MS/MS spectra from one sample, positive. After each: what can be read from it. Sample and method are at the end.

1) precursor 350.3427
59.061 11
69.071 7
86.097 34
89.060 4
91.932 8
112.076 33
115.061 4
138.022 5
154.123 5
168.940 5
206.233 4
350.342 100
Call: Likely formula C23H43NO ([M+H]+, ion C23H44NO+). Class: Piperidines. Estimated probability 0.83. Eluted at 7.2 min.
Peak formulas, by exact mass: 350.342: precursor; 154.123: C9H16NO+ (loss of C14H28); 112.076: C6H10NO+; 86.097: C5H12N+; 69.071: C5H9+

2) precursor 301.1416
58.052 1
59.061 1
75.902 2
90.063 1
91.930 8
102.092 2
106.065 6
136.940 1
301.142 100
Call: Small ions: 106.065 C7H8N+, 59.061 C2H7N2+. Formula: undetermined. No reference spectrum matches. Eluted at 7.3 min.

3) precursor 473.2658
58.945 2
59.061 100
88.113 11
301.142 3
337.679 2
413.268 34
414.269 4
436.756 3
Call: Small ions: 88.113 C5H14N+, 59.061 C2H7N2+. Formula: undetermined. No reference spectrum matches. Eluted at 7.3 min.

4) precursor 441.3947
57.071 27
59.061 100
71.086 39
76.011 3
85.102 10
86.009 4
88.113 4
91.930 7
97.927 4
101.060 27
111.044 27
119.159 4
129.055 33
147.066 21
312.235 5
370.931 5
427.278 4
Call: Likely formula C27H52O4 ([M+H]+, ion C27H53O4+). Class: Fatty Acyls. Estimated probability 0.89. Eluted at 7.3 min.
Candidates for C27H52O4 [M+H]+, with the chance of each: CCCCCCCCCCCCCOC(=O)CCCCC(=O)OCCCCCCCC (in silico): 0.14; other: 0.86
Peak formulas, by exact mass: 147.066: C6H11O4+; 129.055: C6H9O3+; 111.044: C6H7O2+; 101.060: C5H9O2+; 85.102: C6H13+; 71.086: C5H11+; 57.071: C4H9+

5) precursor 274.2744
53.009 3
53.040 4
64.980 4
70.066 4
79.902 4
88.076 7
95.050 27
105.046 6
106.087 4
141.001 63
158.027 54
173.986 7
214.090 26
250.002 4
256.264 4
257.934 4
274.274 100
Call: Composition C16H36NO2+; not identified further. Much of the strong signal is not assigned to this ion. Eluted at 7.3 min.

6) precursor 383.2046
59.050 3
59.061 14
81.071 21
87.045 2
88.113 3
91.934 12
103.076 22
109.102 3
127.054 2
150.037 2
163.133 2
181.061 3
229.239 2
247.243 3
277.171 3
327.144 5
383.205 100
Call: [M+Na]+ of C18H32O7; best candidate, uncertain: Tributyl citrate, CCCCOC(=O)CC(O)(CC(=O)OCCCC)C(=O)OCCCC. A better scan would help confirm this. Estimated probability 0.69. Eluted at 7.3 min.
Candidates for C18H32O7 [M+Na]+, with the chance of each: Tributyl citrate, CCCCOC(=O)CC(O)(CC(=O)OCCCC)C(=O)OCCCC: 0.69; other: 0.31
Peak formulas, by exact mass: 383.205: precursor; 327.144: C14H24NaO7+ (loss of C4H8); 163.133: C8H19O3+; 127.054: C10H7+; 109.102: C8H13+; 103.076: C5H11O2+; 87.045: C4H7O2+; 81.071: C6H9+; 59.050: C3H7O+

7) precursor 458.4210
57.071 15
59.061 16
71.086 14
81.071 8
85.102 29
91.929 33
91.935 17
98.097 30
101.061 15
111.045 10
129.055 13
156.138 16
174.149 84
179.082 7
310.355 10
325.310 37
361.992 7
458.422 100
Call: Tentative composition C27H56NO4+. Estimated probability 0.54. Eluted at 7.3 min.
Candidates for C27H52O4 [M+NH4]+, with the chance of each: 5-docosoxy-5-oxopentanoic acid, CCCCCCCCCCCCCCCCCCCCCCOC(=O)CCCC(=O)O: 0.10; other: 0.90
Peak formulas, by exact mass: 458.422: precursor; 325.310: C21H41O2+ (loss of C6H15NO2); 174.149: C9H20NO2+; 156.138: C9H18NO+; 129.055: C6H9O3+; 111.045: C6H7O2+; 101.061: C5H9O2+; 98.097: C6H12N+; 85.102: C6H13+; 81.071: C6H9+; 71.086: C5H11+; 57.071: C4H9+

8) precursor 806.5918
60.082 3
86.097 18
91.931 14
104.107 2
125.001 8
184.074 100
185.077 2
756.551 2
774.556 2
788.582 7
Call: A weak lead: PC 35:1;O2, C43H84NO10P, [M+H]+. Estimated probability 0.57. Eluted at 7.4 min.
Peak formulas, by exact mass: 788.582: C43H83NO9P+ (loss of H2O); 184.074: C5H15NO4P+; 125.001: C2H6O4P+; 86.097: C5H12N+

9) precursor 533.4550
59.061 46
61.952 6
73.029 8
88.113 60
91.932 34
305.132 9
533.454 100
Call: Composition C32H62NaO4+; not identified further. This ion alone may not settle the call. Much of the strong signal is not assigned to this ion. Eluted at 7.4 min.

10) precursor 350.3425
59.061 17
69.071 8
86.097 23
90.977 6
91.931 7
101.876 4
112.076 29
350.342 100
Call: Likely formula C23H43NO ([M+H]+, ion C23H44NO+). Class: Piperidines. Estimated probability 0.85. Eluted at 7.4 min.
Peak formulas, by exact mass: 350.342: precursor; 112.076: C6H10NO+; 86.097: C5H12N+; 69.071: C5H9+

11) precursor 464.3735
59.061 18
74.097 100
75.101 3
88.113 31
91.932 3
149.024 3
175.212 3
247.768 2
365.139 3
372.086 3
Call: Tentative composition C28H50NO4+. A better scan would help confirm this. Estimated probability 0.83. Eluted at 7.5 min.
Peak formulas, by exact mass: 88.113: C5H14N+; 74.097: C4H12N+

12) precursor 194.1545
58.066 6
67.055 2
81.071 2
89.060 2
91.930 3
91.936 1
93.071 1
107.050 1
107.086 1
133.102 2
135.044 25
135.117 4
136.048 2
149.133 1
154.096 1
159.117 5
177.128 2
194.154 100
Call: Likely formula C12H19NO ([M+H]+, ion C12H20NO+). Eluted at 7.5 min.

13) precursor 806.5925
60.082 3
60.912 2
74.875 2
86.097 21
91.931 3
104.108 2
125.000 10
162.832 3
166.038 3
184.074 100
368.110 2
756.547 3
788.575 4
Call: A weak lead: PC 35:1;O2, C43H84NO10P, [M+H]+. Estimated probability 0.57. Eluted at 7.5 min.
Peak formulas, by exact mass: 184.074: C5H15NO4P+; 125.000: C2H6O4P+; 86.097: C5H12N+

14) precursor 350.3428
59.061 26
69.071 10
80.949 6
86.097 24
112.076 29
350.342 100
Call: Likely formula C23H43NO ([M+H]+, ion C23H44NO+). Class: Piperidines. Estimated probability 0.94. Eluted at 7.5 min.
Peak formulas, by exact mass: 350.342: precursor; 112.076: C6H10NO+; 86.097: C5H12N+; 69.071: C5H9+

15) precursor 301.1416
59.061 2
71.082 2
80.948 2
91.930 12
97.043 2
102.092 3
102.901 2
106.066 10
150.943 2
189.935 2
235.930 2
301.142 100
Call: Small ions: 106.066 C7H8N+, 59.061 C2H7N2+. Formula: undetermined. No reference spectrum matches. Eluted at 7.6 min.

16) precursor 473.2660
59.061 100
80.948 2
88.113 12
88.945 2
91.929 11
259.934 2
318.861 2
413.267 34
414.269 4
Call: Small ions: 88.113 C5H14N+, 59.061 C2H7N2+. Formula candidates: C26H37N2O6+ (score 0.11, explains 69%). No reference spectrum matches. Eluted at 7.6 min.

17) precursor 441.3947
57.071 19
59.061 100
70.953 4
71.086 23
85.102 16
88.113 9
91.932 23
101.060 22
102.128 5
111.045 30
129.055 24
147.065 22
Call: Likely formula C27H52O4 ([M+H]+, ion C27H53O4+). Class: Fatty Acyls. Estimated probability 0.89. Eluted at 7.6 min.
Candidates for C27H52O4 [M+H]+, with the chance of each: CCCCCCCCCCCCCOC(=O)CCCCC(=O)OCCCCCCCC (in silico): 0.14; other: 0.86
Peak formulas, by exact mass: 147.065: C6H11O4+; 129.055: C6H9O3+; 111.045: C6H7O2+; 101.060: C5H9O2+; 85.102: C6H13+; 71.086: C5H11+; 57.071: C4H9+

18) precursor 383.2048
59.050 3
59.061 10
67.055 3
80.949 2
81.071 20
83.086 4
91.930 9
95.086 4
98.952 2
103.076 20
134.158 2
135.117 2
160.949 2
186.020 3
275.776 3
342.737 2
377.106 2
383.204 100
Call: [M+Na]+ of C18H32O7, probably Tributyl citrate, CCCCOC(=O)CC(O)(CC(=O)OCCCC)C(=O)OCCCC. A better scan would help confirm this. Estimated probability 0.72. Eluted at 7.6 min.
Candidates for C18H32O7 [M+Na]+, with the chance of each: Tributyl citrate, CCCCOC(=O)CC(O)(CC(=O)OCCCC)C(=O)OCCCC: 0.72; other: 0.28
Peak formulas, by exact mass: 383.204: precursor; 135.117: C10H15+; 103.076: C5H11O2+ (piece *C(=O)OCCCC); 95.086: C7H11+; 83.086: C6H11+; 81.071: C6H9+; 67.055: C5H7+; 59.050: C3H7O+

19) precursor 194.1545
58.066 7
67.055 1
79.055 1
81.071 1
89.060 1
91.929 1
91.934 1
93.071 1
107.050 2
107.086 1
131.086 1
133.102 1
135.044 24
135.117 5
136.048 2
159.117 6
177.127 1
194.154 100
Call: Likely formula C12H19NO ([M+H]+, ion C12H20NO+). Eluted at 7.6 min.

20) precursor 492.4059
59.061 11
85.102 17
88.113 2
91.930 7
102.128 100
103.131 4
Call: Tentative composition C30H54NO4+. Estimated probability 0.69. Eluted at 7.7 min.
Peak formulas, by exact mass: 102.128: C6H16N+; 85.102: C6H13+

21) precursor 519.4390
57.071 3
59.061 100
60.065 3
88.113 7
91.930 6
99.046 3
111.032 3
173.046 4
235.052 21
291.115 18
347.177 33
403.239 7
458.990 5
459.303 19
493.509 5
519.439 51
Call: Composition C31H60NaO4+; not identified further. This ion alone may not settle the call. Much of the strong signal is not assigned to this ion. Eluted at 7.7 min.

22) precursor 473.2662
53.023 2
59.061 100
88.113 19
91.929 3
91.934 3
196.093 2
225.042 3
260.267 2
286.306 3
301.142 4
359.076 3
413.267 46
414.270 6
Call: Small ions: 88.113 C5H14N+, 59.061 C2H7N2+. Formula: undetermined. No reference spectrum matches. Eluted at 7.7 min.

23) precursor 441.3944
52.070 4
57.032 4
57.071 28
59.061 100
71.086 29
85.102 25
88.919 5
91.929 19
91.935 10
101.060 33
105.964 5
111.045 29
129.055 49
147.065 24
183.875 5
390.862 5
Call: Likely formula C27H52O4 ([M+H]+, ion C27H53O4+). Class: Fatty Acyls. Estimated probability 0.88. Eluted at 7.7 min.
Candidates for C27H52O4 [M+H]+, with the chance of each: CCCCCCCCCCCCCOC(=O)CCCCC(=O)OCCCCCCCC (in silico): 0.14; other: 0.86
Peak formulas, by exact mass: 147.065: C6H11O4+; 129.055: C6H9O3+; 111.045: C6H7O2+; 101.060: C5H9O2+; 85.102: C6H13+; 71.086: C5H11+; 57.071: C4H9+

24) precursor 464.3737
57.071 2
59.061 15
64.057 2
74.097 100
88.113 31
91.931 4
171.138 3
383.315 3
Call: Tentative composition C28H50NO4+. A better scan would help confirm this. Estimated probability 0.73. Eluted at 7.8 min.
Peak formulas, by exact mass: 88.113: C5H14N+; 74.097: C4H12N+

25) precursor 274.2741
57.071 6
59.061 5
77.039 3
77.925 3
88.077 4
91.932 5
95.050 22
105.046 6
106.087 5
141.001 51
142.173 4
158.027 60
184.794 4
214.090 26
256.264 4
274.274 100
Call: Composition C16H36NO2+; not identified further. Much of the strong signal is not assigned to this ion. Eluted at 7.8 min.

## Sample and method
Source: Homo sapiens
Acquired on: Q-Exactive
Preparation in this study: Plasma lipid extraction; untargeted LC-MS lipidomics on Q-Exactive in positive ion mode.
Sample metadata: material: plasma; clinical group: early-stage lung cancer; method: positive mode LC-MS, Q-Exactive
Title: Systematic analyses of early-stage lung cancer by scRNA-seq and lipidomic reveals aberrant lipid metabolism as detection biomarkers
